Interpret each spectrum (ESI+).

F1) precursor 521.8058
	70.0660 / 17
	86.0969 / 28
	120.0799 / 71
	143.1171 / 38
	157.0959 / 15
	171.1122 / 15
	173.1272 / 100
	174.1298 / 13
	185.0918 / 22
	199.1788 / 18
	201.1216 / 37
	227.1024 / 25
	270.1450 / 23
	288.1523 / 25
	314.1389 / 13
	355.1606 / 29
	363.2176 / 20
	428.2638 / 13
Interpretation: Fragments with one fitting formula: 86.0969 C5H12N+. Elutes at 214 s.

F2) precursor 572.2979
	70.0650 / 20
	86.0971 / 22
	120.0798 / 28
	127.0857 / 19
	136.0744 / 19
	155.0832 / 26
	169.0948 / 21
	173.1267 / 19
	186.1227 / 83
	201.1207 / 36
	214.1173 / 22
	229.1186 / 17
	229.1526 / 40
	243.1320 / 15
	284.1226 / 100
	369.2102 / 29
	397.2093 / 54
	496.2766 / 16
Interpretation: Fragments with one fitting formula: 70.0650 C4H8N+. Elutes at 216 s.

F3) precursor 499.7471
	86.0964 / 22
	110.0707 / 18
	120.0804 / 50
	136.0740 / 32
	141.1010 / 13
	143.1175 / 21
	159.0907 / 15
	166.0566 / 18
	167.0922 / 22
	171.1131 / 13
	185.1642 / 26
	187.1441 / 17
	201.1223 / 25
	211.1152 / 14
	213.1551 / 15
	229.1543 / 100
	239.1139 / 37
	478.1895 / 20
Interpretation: Fragments with one fitting formula: 159.0907 C10H11N2+, 143.1175 C7H15N2O+, 86.0964 C5H12N+. Elutes at 216 s.

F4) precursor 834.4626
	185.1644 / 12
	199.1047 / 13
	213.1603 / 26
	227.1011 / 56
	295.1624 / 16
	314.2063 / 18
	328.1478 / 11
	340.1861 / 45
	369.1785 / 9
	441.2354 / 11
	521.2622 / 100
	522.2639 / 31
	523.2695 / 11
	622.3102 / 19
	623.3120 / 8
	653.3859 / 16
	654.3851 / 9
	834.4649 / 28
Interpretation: Ion formula probably C40H64N7O12+. Elutes at 217 s.
Peaks: 834.4649 C40H64N7O12+ (precursor); 521.2622 C30H37N2O6+; 295.1624 C15H23N2O4+; 227.1011 C10H15N2O4+; 199.1047 C7H13N5O2+•; 185.1644 C10H21N2O+

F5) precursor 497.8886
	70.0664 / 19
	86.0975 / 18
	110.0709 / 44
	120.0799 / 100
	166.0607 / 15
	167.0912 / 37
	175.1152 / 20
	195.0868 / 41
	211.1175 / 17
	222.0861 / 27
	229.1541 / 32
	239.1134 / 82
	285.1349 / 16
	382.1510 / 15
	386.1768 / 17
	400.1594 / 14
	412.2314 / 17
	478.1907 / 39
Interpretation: Unknown. Elutes at 218 s.

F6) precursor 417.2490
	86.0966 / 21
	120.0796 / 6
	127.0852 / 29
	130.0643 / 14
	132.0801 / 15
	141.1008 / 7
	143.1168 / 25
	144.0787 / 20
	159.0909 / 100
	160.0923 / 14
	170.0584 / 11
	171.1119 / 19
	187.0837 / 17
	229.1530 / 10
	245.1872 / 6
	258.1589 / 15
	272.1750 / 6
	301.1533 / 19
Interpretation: C22H33N4O4+; most likely C22H32N4O4 as [M+H]+. No structure assigned. Likely class: Polypeptides. Elutes at 218 s.
Structure candidates for C22H32N4O4 [M+H]+, most likely first: CC(C)CC(NC(=O)C(Cc1c[nH]c2ccccc12)NC(=O)C(N)C(C)C)C(=O)O, p=8%; CCC(C)C(NC(=O)C(Cc1c[nH]c2ccccc12)NC(=O)C(N)C(C)C)C(=O)O, p=5%; something else, p=87%
Peaks: 301.1533 C17H21N2O3+; 272.1750 C16H22N3O+; 258.1589 C15H20N3O+; 229.1530 C11H21N2O3+; 171.1119 C8H15N2O2+; 170.0584 C11H8NO+; 159.0909 C10H11N2+; 143.1168 C7H15N2O+; 141.1008 C7H13N2O+; 132.0801 C9H10N+; 130.0643 C9H8N+; 127.0852 C6H11N2O+; 86.0966 C5H12N+

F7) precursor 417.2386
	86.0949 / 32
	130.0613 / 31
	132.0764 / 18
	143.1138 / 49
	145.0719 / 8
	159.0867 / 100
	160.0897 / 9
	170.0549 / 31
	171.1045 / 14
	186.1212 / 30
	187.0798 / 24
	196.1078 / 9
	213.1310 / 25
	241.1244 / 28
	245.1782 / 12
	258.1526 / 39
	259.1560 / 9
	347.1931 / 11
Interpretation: Fragments with one fitting formula: 86.0949 C5H12N+. Elutes at 225 s.

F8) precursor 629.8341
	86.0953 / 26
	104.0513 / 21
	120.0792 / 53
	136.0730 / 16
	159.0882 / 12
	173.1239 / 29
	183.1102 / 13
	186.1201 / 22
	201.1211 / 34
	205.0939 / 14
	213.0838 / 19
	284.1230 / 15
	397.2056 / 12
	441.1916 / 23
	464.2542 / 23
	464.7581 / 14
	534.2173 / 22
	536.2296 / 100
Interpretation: Fragments with one fitting formula: 86.0953 C5H12N+. Elutes at 229 s.

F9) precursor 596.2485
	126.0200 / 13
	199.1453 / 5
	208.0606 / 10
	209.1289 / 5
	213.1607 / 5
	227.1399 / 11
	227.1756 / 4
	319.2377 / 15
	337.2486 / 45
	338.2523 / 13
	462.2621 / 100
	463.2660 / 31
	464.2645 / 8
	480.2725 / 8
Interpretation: Ion formula probably C26H44NO10S2+. What was isolated is the M+2 isotope of that ion. Elutes at 230 s.

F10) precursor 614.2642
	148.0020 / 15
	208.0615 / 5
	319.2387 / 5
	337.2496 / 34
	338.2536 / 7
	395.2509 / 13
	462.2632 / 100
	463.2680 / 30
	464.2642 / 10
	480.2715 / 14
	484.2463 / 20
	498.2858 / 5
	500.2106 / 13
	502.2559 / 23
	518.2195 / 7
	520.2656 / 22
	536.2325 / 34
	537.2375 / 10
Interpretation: Ion formula probably C26H48NO11S2+. This ion alone may not settle the call. Elutes at 232 s.
Peaks: 536.2325 C24H42NO8S2+; 520.2656 C25H44O9S+•; 518.2195 C24H40NO7S2+; 502.2559 C25H42O8S+•; 337.2496 C24H33O+; 319.2387 C24H31+; 208.0615 C7H14NO4S+

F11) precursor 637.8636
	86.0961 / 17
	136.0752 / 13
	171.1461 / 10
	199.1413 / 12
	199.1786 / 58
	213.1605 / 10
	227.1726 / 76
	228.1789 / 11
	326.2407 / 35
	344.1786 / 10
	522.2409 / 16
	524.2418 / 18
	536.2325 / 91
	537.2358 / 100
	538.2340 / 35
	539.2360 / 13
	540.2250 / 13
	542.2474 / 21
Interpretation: Fragments with one fitting formula: 136.0752 C8H10NO+, 86.0961 C5H12N+. Elutes at 233 s.

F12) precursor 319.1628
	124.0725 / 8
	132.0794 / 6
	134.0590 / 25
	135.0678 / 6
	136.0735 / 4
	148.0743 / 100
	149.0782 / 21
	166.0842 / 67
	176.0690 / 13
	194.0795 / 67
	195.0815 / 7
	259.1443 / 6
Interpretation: C17H23N2O4+; most likely C17H22N2O4 as [M+H]+. No structure assigned. Elutes at 234 s.
Peaks: 259.1443 C15H19N2O2+; 194.0795 C10H12NO3+; 176.0690 C10H10NO2+; 148.0743 C9H10NO+; 134.0590 C8H8NO+; 132.0794 C9H10N+

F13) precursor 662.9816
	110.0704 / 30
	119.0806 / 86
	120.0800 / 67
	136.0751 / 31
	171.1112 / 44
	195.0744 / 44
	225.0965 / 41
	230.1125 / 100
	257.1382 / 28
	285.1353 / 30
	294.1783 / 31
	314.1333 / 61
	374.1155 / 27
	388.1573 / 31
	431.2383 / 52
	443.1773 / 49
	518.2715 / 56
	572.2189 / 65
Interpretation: Fragments with one fitting formula: 119.0806 C4H11N2O2+. Elutes at 236 s.

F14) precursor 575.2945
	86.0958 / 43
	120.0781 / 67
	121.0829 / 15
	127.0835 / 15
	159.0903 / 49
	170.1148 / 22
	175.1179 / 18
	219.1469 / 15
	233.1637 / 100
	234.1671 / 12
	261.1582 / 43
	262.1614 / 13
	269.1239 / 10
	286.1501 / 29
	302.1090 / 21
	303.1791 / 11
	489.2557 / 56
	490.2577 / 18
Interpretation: Fragments with one fitting formula: 159.0903 C10H11N2+, 86.0958 C5H12N+. Elutes at 236 s.

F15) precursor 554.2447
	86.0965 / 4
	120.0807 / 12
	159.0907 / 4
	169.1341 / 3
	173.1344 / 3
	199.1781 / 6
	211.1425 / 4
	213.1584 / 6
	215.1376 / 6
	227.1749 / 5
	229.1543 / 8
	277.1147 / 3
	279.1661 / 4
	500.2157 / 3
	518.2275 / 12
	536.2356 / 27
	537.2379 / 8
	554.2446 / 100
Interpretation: Fragments with one fitting formula: 159.0907 C10H11N2+, 86.0965 C5H12N+. Elutes at 238 s.

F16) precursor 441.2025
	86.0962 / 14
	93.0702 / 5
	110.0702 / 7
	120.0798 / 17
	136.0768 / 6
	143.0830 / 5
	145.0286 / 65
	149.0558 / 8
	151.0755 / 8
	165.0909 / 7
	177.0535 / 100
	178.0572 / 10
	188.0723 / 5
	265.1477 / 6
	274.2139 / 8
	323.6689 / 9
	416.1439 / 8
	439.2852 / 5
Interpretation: Likely Diferuloyl putrescine, COc1cc(C=CC(=O)NCCCCNC(=O)C=Cc2ccc(O)c(OC)c2)ccc1O (C24H28N2O6, [M+H]+). Likely class: Cinnamic acids and derivatives. Elutes at 243 s.
Structure candidates for C24H28N2O6 [M+H]+, most likely first: Diferuloyl putrescine, COc1cc(C=CC(=O)NCCCCNC(=O)C=Cc2ccc(O)c(OC)c2)ccc1O, p=80%; something else, p=20%
Peaks: 177.0535 C10H9O3+ feruloyl acylium; 165.0909 C10H13O2+; 151.0755 C9H11O2+; 149.0558 C4H9N2O4+; 145.0286 C9H5O2+; 93.0702 C7H9+; 86.0962 C5H12N+

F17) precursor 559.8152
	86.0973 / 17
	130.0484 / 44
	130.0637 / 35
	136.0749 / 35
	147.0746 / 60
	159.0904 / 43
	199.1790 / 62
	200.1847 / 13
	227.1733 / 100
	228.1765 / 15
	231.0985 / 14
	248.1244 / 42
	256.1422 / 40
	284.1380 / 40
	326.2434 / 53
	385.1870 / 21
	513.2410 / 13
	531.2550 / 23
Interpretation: Fragments with one fitting formula: 159.0904 C10H11N2+, 147.0746 C5H11N2O3+, 130.0637 C9H8N+, 130.0484 C5H8NO3+. Elutes at 248 s.

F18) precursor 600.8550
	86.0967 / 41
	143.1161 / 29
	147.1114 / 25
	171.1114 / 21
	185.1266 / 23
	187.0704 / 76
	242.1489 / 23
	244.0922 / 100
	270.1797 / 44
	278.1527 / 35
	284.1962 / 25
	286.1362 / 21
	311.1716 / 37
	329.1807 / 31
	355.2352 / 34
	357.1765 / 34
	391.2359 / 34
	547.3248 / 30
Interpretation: Fragments with one fitting formula: 147.1114 C6H15N2O2+, 86.0967 C5H12N+. Elutes at 262 s.

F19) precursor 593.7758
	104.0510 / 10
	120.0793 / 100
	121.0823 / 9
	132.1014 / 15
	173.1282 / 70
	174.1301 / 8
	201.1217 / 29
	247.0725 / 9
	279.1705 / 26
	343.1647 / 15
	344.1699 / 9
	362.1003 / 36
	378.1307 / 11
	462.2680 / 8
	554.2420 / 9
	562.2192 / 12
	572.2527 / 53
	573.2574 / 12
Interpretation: Fragments with one fitting formula: 132.1014 C6H14NO2+. Elutes at 263 s.

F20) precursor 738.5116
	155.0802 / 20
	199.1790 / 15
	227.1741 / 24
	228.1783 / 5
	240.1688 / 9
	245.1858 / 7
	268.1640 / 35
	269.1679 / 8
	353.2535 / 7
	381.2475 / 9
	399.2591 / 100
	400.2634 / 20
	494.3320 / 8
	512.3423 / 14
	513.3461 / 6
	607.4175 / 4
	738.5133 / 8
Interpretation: C37H68N7O8+; most likely C37H67N7O8 as [M+H]+. No structure assigned. Likely class: Carboxylic acids and derivatives. Elutes at 266 s.
Peaks: 738.5133 C37H68N7O8+ (precursor); 512.3423 C25H46N5O6+; 494.3320 C25H44N5O5+; 399.2591 C19H35N4O5+; 268.1640 C13H22N3O3+; 245.1858 C12H25N2O3+; 240.1688 C12H22N3O2+; 227.1741 C12H23N2O2+; 199.1790 C11H23N2O+; 155.0802 C7H11N2O2+

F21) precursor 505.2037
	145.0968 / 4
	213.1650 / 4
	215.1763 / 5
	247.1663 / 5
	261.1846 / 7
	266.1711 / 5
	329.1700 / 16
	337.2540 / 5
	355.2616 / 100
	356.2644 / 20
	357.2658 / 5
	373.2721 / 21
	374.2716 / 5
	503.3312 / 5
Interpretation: Ion formula C24H34NaO10+; adduct and structure open. This scan alone may not settle the call. Much of the strong signal is not assigned to this ion. Elutes at 273 s.

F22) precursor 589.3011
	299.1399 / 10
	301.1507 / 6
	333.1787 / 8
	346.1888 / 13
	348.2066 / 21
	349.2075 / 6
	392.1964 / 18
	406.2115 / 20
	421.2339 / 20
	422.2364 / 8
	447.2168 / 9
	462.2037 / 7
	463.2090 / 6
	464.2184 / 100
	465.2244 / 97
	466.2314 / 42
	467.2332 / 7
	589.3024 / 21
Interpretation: C33H41N4O6+; most likely C33H40N4O6 as [M+H]+. No structure assigned. Likely class: Tetrapyrroles and derivatives. Elutes at 277 s.
Structure candidates for C33H40N4O6 [M+H]+, most likely first: CC=C1C(=CC2=NC(=Cc3[nH]c(CC4NC(=O)C(CC)=C4C)c(C)c3CCC(=O)O)C(CCC(=O)O)=C2C)NC(=O)C1C (in silico), p=13%; something else, p=87%
Peaks: 589.3024 C33H41N4O6+ (precursor); 466.2314 C26H32N3O5+; 465.2244 C28H33O6+; 463.2090 C28H31O6+; 462.2037 C31H28NO3+; 346.1888 C22H24N3O+; 333.1787 C18H25N2O4+

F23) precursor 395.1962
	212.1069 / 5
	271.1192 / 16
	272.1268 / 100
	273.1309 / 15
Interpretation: Ion formula probably C23H27N2O4+. Elutes at 282 s.
Peaks: 272.1268 C16H18NO3+; 271.1192 C16H17NO3+•; 212.1069 C14H14NO+

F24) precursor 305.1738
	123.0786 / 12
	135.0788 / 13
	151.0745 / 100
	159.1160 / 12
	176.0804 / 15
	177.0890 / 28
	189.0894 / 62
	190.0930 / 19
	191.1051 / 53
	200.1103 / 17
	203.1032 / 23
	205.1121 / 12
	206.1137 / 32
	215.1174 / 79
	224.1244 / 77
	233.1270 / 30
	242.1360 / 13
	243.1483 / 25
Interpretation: Ion formula C18H25O4+; adduct and structure open. This scan alone may not settle the call. Much of the strong signal is not assigned to this ion. Elutes at 286 s.

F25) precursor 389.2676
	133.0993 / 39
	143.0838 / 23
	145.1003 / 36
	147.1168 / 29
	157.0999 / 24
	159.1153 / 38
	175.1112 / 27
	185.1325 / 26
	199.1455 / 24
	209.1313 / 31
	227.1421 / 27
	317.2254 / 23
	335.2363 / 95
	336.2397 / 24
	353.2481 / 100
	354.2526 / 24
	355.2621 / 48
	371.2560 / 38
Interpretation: Ion formula C24H37O4+; adduct and structure open. Likely class: Steroids and steroid derivatives. Elutes at 292 s.
Structure candidates, most likely first: CC(CCC(=O)O)C1CCC2C3C(=O)C(O)C4CC(O)CCC4(C)C3CCC12C as [M+H-H2O]+, p=9%; 7-Ketodeoxycholic acid, CC(CCC(=O)O)C1CCC2C3C(=O)CC4CC(O)CCC4(C)C3CC(O)C12C as [M+H-H2O]+, p=6%; CC(CCC(=O)O)C1CCC2C3C(=O)CC4CC(O)CCC4(C)C3C(O)CC12C as [M+H-H2O]+, p=5%; 3,7-Diketocholanic acid, CC(CCC(=O)O)C1CCC2C3C(=O)CC4CC(=O)CCC4(C)C3CCC12C as [M+H]+, p=4%; 3,12-Diketocholanic acid, CC(CCC(=O)O)C1CCC2C3CCC4CC(=O)CCC4(C)C3CC(=O)C12C as [M+H]+, p=3%; something else, p=73%
Peaks: 371.2560 C24H35O3+; 335.2363 C24H31O+; 317.2254 C24H29+; 227.1421 C16H19O+; 209.1313 C16H17+; 185.1325 C14H17+; 175.1112 C12H15O+; 159.1153 C12H15+; 157.0999 C12H13+; 147.1168 C11H15+; 145.1003 C11H13+; 143.0838 C11H11+

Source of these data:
Species: Mus musculus
Acquired on: impact
Method: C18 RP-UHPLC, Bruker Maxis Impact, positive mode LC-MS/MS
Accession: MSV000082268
